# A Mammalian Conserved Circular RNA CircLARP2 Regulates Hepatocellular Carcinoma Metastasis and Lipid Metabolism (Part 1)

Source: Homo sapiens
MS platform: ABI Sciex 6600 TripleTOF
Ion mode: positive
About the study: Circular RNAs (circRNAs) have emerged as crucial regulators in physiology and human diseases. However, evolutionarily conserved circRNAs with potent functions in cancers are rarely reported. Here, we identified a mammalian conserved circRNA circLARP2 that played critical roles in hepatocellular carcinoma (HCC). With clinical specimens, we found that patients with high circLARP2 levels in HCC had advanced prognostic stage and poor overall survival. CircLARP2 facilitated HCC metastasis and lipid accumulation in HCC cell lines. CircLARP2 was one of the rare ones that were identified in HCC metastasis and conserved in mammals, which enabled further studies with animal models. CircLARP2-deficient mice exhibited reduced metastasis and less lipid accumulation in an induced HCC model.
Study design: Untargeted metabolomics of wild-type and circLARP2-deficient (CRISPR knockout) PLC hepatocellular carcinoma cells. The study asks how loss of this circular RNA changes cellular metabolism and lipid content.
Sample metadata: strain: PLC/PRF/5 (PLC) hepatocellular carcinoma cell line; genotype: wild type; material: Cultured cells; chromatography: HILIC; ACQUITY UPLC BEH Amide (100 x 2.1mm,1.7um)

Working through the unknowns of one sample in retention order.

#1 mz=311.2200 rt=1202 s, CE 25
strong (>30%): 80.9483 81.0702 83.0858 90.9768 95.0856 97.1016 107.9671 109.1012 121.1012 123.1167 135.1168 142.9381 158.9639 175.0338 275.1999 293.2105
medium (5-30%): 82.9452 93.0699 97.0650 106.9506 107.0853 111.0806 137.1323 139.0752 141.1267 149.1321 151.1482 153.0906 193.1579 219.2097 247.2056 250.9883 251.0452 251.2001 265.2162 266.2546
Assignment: Tentative composition C18H31O4+. This ion alone may not settle the call. The spectrum may be mixed.
Peak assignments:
m/z 293.2105 C18H29O3+ loss of H2O
m/z 275.1999 C18H27O2+ loss of 2 H2O
m/z 265.2162 C17H29O2+ loss of CH2O2
m/z 251.2001 C16H27O2+ loss of C2H4O2
m/z 247.2056 C17H27O+ loss of CH2O2 + H2O
m/z 153.0906 C9H13O2+
m/z 151.1482 C11H19+
m/z 149.1321 C11H17+
m/z 141.1267 C9H17O+
m/z 139.0752 C8H11O2+
m/z 137.1323 C10H17+
m/z 135.1168 C10H15+
m/z 123.1167 C9H15+
m/z 121.1012 C9H13+
m/z 111.0806 C7H11O+
m/z 109.1012 C8H13+
m/z 107.0853 C8H11+
m/z 97.1016 C7H13+
m/z 97.0650 C6H9O+
m/z 95.0856 C7H11+
m/z 93.0699 C7H9+
m/z 83.0858 C6H11+
m/z 81.0702 C6H9+

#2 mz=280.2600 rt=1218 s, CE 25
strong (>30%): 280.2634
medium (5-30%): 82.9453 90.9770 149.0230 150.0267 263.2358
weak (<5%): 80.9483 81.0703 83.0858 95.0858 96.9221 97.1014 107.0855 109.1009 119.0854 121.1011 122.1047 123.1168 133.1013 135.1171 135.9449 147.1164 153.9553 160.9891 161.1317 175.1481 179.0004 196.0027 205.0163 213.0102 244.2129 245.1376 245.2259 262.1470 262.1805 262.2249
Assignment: No confident match or formula. The spectrum may be mixed.

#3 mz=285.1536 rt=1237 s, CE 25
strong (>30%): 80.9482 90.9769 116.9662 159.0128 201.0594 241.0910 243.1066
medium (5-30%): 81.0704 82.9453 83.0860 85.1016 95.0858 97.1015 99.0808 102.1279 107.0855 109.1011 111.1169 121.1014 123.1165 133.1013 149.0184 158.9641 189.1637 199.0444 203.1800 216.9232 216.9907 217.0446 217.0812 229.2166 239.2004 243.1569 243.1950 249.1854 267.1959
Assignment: Precursor loses C3H6 to 243.1066. Low-mass fragments fit 133.1013 C10H13+, 123.1165 C9H15+, 121.1014 C9H13+, 111.1169 C8H15+, 109.1011 C8H13+, 107.0855 C8H11+, 102.1279 C6H16N+, 99.0808 C6H11O+, 97.1015 C7H13+, 95.0858 C7H11+, 85.1016 C6H13+, 83.0860 C6H11+, 81.0704 C6H9+. The spectrum may be mixed.

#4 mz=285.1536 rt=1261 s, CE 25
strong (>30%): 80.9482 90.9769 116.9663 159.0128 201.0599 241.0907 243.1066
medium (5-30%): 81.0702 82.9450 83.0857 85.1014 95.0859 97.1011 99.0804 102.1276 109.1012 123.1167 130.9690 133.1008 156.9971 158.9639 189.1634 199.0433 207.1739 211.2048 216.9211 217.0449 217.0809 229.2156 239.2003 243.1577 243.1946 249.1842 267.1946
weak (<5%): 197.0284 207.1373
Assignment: Precursor loses C3H6 to 243.1066. Low-mass fragments fit 123.1167 C9H15+, 109.1012 C8H13+, 102.1276 C6H16N+, 99.0804 C6H11O+, 97.1011 C7H13+, 95.0859 C7H11+, 85.1014 C6H13+, 83.0857 C6H11+, 81.0702 C6H9+. The spectrum may be mixed.

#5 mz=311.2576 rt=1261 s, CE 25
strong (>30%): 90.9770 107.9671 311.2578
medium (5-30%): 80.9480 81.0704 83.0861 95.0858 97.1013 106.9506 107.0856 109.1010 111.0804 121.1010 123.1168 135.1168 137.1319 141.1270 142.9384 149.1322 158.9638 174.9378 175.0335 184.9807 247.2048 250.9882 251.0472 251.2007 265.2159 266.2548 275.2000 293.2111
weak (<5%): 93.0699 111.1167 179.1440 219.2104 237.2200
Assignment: Tentative composition C19H35O3+. The spectrum may be mixed.

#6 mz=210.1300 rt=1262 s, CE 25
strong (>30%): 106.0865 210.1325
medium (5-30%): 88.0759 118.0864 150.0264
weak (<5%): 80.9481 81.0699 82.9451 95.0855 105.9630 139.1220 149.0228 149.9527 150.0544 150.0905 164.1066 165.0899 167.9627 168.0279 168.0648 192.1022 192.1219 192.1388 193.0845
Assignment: Unknown.

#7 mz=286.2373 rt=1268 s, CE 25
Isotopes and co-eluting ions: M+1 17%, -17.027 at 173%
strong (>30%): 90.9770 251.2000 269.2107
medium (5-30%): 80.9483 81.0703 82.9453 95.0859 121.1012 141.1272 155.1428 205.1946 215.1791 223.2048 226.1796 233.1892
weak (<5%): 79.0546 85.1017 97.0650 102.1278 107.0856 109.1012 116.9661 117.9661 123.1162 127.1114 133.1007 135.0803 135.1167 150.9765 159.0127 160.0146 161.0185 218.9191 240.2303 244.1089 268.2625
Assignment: Likely formula C16H28O3 ([M+NH4]+, ion C16H32NO3+).
Peak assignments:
m/z 269.2107 C16H29O3+ loss of NH3
m/z 251.2000 C16H27O2+ loss of H2O + NH3
m/z 233.1892 C16H25O+ loss of 2 H2O + NH3
m/z 226.1796 C13H24NO2+ loss of C3H8O
m/z 215.1791 C16H23+ loss of H9NO3
m/z 205.1946 C15H25+ loss of CH7NO3
m/z 155.1428 C10H19O+
m/z 141.1272 C9H17O+
m/z 127.1114 C8H15O+
m/z 121.1012 C9H13+
m/z 97.0650 C6H9O+
m/z 95.0859 C7H11+
m/z 81.0703 C6H9+

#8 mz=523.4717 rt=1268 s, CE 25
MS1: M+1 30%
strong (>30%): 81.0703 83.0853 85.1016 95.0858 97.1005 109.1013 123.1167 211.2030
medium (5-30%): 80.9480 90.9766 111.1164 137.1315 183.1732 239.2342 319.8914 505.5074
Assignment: Tentative formulas, best first: C33H63O4+ (50% of fragment height). The first would be C33H62O4 as [M+H]+. If C33H63O4+: main product ions: 123.1167 C9H15+, 111.1164 C8H15+, 109.1013 C8H13+, 97.1005 C7H13+, 95.0858 C7H11+, 85.1016 C6H13+, 83.0853 C6H11+, 81.0703 C6H9+.

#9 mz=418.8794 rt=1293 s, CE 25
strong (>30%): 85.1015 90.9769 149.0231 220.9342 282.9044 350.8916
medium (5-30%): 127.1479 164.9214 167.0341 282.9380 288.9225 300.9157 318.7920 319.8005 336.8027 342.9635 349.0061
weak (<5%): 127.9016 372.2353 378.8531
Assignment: Likely inorganic or metal-containing ion. The spectrum may be mixed.

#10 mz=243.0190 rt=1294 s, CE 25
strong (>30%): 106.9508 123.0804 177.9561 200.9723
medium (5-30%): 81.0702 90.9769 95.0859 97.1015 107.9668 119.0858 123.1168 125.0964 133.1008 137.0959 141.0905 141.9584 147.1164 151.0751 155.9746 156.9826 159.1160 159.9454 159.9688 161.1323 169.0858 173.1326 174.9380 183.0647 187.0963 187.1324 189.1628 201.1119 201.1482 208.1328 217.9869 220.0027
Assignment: Precursor loses C3H6 to 200.9723. The spectrum may be mixed.

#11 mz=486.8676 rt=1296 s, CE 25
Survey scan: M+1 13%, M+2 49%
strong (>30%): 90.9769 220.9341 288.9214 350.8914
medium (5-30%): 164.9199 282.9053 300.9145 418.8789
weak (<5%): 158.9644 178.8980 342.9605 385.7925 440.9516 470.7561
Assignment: Likely inorganic or metal-containing ion.

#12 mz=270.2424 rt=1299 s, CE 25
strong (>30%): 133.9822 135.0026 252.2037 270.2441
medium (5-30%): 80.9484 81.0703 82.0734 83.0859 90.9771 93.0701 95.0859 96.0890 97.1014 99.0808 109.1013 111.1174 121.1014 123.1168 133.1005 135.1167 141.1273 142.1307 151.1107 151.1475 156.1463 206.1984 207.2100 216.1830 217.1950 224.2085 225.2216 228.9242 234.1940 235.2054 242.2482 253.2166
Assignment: Tentative composition C16H32NO2+. The spectrum may be mixed.

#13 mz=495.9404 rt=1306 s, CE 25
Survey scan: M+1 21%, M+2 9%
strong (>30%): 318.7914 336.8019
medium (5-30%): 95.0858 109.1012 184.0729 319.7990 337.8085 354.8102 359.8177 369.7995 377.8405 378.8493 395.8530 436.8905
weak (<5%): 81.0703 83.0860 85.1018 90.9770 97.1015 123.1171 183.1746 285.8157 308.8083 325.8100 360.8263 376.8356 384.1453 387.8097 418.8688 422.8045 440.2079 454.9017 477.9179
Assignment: Likely inorganic or metal-containing ion.

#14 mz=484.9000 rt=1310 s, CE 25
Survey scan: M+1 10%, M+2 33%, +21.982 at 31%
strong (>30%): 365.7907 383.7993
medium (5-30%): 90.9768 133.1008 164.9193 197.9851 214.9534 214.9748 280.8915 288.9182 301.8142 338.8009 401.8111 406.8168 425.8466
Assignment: Likely inorganic or metal-containing ion.

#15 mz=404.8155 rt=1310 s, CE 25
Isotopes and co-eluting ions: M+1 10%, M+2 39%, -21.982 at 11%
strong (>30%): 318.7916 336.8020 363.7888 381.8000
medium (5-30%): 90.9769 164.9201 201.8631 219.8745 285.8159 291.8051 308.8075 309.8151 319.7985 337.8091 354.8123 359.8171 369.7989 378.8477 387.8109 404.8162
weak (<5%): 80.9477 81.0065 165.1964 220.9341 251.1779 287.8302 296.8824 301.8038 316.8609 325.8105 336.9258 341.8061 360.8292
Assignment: Likely inorganic or metal-containing ion.

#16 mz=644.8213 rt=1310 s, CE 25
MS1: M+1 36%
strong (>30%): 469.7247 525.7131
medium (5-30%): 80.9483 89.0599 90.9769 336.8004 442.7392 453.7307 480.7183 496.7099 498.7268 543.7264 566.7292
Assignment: Likely inorganic or metal-containing ion.
